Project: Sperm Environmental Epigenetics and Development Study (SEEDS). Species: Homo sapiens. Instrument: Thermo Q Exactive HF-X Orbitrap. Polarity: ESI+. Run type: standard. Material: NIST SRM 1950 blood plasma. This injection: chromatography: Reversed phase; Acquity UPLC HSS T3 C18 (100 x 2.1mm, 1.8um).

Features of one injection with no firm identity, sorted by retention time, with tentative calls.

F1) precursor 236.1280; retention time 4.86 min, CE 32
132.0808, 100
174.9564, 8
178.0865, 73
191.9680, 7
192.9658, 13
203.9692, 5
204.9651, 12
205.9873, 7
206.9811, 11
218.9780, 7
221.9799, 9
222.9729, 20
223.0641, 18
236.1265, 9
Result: [M+H]+ of C13H17NO3; best candidate, uncertain: CC(=O)CC(C)NC(C(=O)O)c1ccccc1. Confidence 0.67.
Assigned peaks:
- m/z 236.1265 C13H18NO3+ precursor
- m/z 178.0865 C10H12NO2+ loss of C3H6O
- m/z 132.0808 C9H10N+
Candidates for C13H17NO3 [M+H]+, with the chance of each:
- CC(=O)CC(C)NC(C(=O)O)c1ccccc1 (67%)
- none of these (33%)

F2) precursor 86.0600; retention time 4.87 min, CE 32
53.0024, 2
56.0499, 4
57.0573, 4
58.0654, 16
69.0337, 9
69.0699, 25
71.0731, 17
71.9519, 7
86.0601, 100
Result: Ion C4H8NO+, likely [M+H]+ of C4H7NO; structure open. The spectrum may be mixed.

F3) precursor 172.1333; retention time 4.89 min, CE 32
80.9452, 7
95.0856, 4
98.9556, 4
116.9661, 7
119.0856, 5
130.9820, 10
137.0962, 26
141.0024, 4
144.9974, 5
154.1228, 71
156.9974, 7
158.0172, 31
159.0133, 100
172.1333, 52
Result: Composition C9H18NO2+; not identified further.

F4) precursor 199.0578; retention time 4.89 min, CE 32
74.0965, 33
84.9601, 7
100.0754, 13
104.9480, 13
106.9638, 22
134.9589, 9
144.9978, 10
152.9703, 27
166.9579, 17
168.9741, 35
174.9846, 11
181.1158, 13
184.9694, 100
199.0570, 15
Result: No confident match or formula. The spectrum may be mixed.

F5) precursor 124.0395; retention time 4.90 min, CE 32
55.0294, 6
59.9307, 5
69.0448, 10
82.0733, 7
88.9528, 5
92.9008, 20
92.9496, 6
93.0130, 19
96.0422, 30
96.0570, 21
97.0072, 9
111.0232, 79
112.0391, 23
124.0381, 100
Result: Best ion formula, uncertain: C6H6NO2+. The call may need more than this one scan. The spectrum may be mixed.

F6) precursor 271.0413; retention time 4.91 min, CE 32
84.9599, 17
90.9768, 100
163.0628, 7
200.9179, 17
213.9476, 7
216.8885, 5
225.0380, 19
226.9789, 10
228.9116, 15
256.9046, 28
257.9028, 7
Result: Likely inorganic or metal-containing ion. Confidence 0.80.

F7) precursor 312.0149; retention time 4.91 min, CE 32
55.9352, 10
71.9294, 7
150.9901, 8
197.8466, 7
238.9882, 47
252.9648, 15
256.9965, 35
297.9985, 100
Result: Candidate ion formulas, none certain: C10H11NNaO7S+ 0.13.

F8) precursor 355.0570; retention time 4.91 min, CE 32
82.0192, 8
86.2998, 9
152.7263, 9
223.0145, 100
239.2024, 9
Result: [M+Na]+ of C12H16N2O7S; best candidate, uncertain: COC(=O)Cc1cn(C2OC(CO)C(O)C2O)c(=S)[nH]c1=O. Confidence 0.69.
Assigned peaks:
- m/z 223.0145 C7H8N2NaO3S+
Candidates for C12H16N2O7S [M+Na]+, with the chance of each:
- COC(=O)Cc1cn(C2OC(CO)C(O)C2O)c(=S)[nH]c1=O (69%)
- none of these (31%)

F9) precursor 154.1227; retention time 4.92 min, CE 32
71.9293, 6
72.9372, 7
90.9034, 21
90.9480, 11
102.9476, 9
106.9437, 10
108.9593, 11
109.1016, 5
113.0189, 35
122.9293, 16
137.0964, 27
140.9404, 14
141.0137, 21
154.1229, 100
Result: Composition C9H16NO+; not identified further. Much of the strong signal is not assigned to this ion.

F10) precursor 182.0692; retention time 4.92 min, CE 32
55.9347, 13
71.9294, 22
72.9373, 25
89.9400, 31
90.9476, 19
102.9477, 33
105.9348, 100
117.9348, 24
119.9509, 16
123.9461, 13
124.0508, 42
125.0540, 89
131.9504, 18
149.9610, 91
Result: Low-mass fragments fit 124.0508 C5H6N3O+. The spectrum may be mixed.

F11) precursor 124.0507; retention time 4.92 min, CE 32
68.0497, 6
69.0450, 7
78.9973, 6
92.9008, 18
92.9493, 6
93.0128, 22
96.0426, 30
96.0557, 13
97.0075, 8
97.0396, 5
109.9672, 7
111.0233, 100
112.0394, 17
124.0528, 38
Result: Composition C5H6N3O+; not identified further. May be an in-source fragment. Much of the strong signal is not assigned to this ion. The spectrum may be mixed.

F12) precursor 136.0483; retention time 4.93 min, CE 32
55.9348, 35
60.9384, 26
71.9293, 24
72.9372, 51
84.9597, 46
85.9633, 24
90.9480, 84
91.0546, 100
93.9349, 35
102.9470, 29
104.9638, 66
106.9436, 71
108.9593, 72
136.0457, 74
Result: Composition C4H7N3NaO+; not identified further. Another ion of the same compound would help confirm this. The spectrum may be mixed.

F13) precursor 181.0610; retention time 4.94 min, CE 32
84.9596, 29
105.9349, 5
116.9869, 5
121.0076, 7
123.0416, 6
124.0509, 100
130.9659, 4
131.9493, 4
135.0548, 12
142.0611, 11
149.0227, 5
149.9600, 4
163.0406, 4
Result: Low-mass fragments fit 124.0509 C5H6N3O+. The spectrum may be mixed.

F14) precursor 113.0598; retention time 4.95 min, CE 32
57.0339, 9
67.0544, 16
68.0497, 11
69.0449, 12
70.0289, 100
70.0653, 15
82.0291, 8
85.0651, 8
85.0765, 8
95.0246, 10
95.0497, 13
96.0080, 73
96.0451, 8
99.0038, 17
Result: Low-mass fragments fit 95.0497 C6H7O+, 85.0651 C5H9O+, 82.0291 C4H4NO+, 70.0289 C3H4NO+, 69.0449 C3H5N2+, 68.0497 C4H6N+, 67.0544 C5H7+, 57.0339 C3H5O+. The spectrum may be mixed.

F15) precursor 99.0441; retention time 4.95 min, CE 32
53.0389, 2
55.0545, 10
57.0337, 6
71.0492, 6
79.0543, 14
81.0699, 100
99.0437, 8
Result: Ion C5H7O2+, likely [M+H]+ of C5H6O2; structure open. The spectrum may be mixed.

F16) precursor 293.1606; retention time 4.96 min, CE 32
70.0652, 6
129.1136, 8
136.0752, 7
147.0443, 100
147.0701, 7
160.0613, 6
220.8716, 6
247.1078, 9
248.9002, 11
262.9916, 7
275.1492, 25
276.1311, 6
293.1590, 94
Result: Losses from the precursor: H2O to 275.1492. Candidate ion formulas, none certain: C14H21N4O3+ 0.68. Top candidate: [M+H]+ of C14H20N4O3. Assuming C14H21N4O3+: assigned ions: 247.1078 C13H15N2O3+, 147.0443 C9H7O2+, 136.0752 C8H10NO+, 129.1136 C5H13N4+, 70.0652 C4H8N+.

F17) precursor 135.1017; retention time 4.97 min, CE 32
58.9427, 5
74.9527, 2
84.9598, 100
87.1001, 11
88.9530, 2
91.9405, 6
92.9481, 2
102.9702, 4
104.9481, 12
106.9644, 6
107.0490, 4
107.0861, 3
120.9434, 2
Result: Best ion formula, uncertain: C6H15O3+. The call may need more than this one scan. Much of the strong signal is not assigned to this ion. The spectrum may be mixed.

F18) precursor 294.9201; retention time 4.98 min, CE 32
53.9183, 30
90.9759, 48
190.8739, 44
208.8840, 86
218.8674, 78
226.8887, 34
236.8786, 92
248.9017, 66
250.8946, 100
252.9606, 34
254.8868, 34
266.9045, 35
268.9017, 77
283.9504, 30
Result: Likely inorganic or metal-containing ion. Confidence 0.80.

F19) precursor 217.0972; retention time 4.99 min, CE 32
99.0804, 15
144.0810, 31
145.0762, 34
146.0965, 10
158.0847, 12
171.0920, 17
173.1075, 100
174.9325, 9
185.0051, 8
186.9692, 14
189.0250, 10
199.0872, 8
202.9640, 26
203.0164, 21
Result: Losses from the precursor: CO2 to 173.1075. Candidate ion formulas, none certain: C12H13N2O2+ 0.89. Top candidate: [M+H]+ of C12H12N2O2. Assuming C12H13N2O2+: peaks explained: 199.0872 C12H11N2O+, 173.1075 C11H13N2+, 171.0920 C11H11N2+, 146.0965 C10H12N+, 145.0762 C9H9N2+, 144.0810 C10H10N+. The spectrum may be mixed.

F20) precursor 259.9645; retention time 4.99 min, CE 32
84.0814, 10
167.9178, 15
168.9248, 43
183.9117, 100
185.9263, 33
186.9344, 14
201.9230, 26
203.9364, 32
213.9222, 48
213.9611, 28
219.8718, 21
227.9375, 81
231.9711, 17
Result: Likely inorganic or metal-containing ion. Confidence 0.80.

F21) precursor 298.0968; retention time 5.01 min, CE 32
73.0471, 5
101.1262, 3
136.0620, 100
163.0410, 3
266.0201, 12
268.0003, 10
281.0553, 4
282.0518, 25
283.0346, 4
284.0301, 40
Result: Likely 5'-methylthioadenosine, CSCC1OC(n2cnc3c(N)ncnc32)C(O)C1O (C11H15N5O3S, [M+H]+). Confidence 0.83. The spectrum may be mixed.
Assigned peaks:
- m/z 136.0620 C5H6N5+ protonated adenine
Candidates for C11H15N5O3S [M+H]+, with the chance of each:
- 5'-methylthioadenosine, CSCC1OC(n2cnc3c(N)ncnc32)C(O)C1O (83%)
- none of these (17%)

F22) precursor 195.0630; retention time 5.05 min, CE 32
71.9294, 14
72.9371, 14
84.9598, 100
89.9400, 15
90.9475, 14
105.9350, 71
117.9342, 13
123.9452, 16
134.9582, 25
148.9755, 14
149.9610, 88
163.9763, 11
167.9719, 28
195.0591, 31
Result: Likely inorganic or metal-containing ion. Confidence 0.80. The spectrum may be mixed.

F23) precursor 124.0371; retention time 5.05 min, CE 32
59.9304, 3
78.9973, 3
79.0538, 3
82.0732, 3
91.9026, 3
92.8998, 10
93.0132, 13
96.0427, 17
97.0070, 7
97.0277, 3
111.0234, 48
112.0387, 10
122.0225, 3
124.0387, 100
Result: Losses from the precursor: CO to 96.0427. The spectrum may be mixed.

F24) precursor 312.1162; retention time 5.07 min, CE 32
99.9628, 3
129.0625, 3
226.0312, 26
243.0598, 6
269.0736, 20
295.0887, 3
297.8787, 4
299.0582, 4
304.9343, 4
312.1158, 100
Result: Composition C17H18N3OS+; not identified further.

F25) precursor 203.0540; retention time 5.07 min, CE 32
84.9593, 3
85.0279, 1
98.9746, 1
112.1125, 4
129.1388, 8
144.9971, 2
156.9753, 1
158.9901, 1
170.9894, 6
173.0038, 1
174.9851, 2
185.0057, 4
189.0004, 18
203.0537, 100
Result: Best ion formula, uncertain: C7H8N4NaO2+. Another ion of the same compound would help confirm this.

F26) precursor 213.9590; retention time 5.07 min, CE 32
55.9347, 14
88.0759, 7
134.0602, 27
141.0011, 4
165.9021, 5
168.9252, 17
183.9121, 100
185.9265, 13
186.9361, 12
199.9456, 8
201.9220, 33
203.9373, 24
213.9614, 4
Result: Likely inorganic or metal-containing ion. Confidence 0.80.

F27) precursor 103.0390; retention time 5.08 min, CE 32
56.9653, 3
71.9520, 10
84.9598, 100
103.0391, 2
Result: Ion C4H7O3+, likely [M+H]+ of C4H6O3; structure open. Much of the strong signal is not assigned to this ion. The spectrum may be mixed.

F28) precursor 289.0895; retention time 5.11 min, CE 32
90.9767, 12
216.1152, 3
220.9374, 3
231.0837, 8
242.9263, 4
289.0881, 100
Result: Composition C10H18NaO8+; not identified further. This scan alone may not settle the call.

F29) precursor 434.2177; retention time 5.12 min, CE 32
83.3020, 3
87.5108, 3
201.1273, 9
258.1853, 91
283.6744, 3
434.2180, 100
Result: [M+H]+ of C23H31NO7; a weak lead is dextrorphan O-glucuronide, CN1CCC23CCCCC2C1Cc1ccc(OC2OC(C(=O)O)C(O)C(O)C2O)cc13 or something close to it. Confidence 0.67.
Assigned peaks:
- m/z 434.2180 C23H32NO7+ precursor
- m/z 258.1853 C17H24NO+
- m/z 201.1273 C14H17O+
Candidates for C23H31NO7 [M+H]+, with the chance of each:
- dextrorphan O-glucuronide, CN1CCC23CCCCC2C1Cc1ccc(OC2OC(C(=O)O)C(O)C(O)C2O)cc13 (67%)
- C[N+]1(C2OC(C(=O)[O-])C(O)C(O)C2O)CCC23CCCCC2C1Cc1ccc(O)cc13 (in silico) (3%)
- none of these (30%)
